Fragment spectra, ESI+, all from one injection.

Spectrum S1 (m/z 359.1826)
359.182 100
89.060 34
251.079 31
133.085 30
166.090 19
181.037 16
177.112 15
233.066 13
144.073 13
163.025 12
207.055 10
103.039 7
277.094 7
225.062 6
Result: Ion formula probably C14H32O8P+. RT = 2.3 min

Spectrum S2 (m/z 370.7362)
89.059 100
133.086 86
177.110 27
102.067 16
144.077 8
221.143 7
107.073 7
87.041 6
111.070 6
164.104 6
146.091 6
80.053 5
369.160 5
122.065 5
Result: Fragments with one fitting formula: 146.091 C5H12N3O2+, 133.086 C6H13O3+, 89.059 C4H9O2+. Often a marker: 133.086 (polyethylene glycol unit), 89.059 (polyethylene glycol unit); isomers are possible. RT = 2.3 min

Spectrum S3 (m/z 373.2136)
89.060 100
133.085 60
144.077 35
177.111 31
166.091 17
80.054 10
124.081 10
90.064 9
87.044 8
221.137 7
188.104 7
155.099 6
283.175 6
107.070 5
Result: Likely magnesium adduct ion: MgC11H33N4O8+. RT = 2.3 min

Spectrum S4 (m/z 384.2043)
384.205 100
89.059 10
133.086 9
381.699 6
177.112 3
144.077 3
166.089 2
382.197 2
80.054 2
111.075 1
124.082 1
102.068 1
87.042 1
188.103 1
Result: Fragments with one fitting formula: 133.086 C6H13O3+, 89.059 C4H9O2+. Often a marker: 133.086 (polyethylene glycol unit), 89.059 (polyethylene glycol unit); isomers are possible. RT = 2.3 min

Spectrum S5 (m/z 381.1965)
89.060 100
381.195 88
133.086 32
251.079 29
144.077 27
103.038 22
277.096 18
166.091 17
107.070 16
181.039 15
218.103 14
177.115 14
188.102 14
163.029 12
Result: Fragments with one fitting formula: 133.086 C6H13O3+, 107.070 C4H11O3+, 103.038 C4H7O3+, 89.060 C4H9O2+. Often a marker: 133.086 (polyethylene glycol unit), 89.060 (polyethylene glycol unit); isomers are possible. RT = 2.3 min

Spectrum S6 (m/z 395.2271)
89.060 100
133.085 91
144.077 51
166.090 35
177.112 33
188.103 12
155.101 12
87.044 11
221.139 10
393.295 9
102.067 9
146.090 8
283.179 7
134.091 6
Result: Ion formula probably C18H35O9+. A better scan would help confirm this. RT = 2.4 min.
Peak formulas, by exact mass: 87.044 = C4H7O2+; 89.060 = C4H9O2+; 133.085 = C6H13O3+; 177.112 = C8H17O4+

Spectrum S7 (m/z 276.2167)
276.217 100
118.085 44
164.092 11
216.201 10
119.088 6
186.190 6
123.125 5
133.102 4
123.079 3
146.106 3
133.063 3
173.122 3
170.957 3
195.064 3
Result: Ion formula probably C14H30NO4+. RT = 2.4 min.
Peak formulas, by exact mass: 118.085 = C5H12NO2+; 123.079 = C8H11O+; 164.092 = C6H14NO4+; 276.217 = C14H30NO4+ (precursor)

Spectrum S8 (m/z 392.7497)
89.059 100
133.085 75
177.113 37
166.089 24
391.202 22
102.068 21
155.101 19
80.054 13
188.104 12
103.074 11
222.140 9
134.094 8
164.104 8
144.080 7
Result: Fragments with one fitting formula: 144.080 C10H10N+, 89.059 C4H9O2+. Often a marker: 89.059 (polyethylene glycol unit); isomers are possible. RT = 2.4 min

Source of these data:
Sample origin: Homo sapiens
MS platform: maXis
Study design: Stool or swab samples from American Gut Project participants were compared by dietary plant diversity: people eating more than 30 types of plants per week versus fewer than 10. Untargeted LC-MS data were processed with MZmine for feature-based molecular networking.
Method: maXis QTOF LC-MS
Study: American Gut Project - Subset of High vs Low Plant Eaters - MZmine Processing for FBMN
